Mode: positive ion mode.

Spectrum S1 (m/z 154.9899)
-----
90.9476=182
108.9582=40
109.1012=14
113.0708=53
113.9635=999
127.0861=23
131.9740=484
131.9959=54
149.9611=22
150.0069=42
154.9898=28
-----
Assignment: Reads as inorganic or metal-containing ion. Elutes at 2.2 min.

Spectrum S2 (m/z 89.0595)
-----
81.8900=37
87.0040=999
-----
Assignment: Ion formula probably C4H9O2+. A better scan would help confirm this. Elutes at 2.2 min.

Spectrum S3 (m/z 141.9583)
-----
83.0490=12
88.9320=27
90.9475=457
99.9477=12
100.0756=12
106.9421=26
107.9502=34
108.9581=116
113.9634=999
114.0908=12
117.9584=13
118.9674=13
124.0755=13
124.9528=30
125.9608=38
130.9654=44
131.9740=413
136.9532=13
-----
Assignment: Reads as inorganic or metal-containing ion. Elutes at 2.2 min.

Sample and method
Species: Homo sapiens
Mass spectrometer: Q Exactive
Method: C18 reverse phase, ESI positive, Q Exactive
Extract: methanol-water (1:1)
Material: tooth powder
Clinical group: no disease reported
Project: phase2 1000 teeth
Accession: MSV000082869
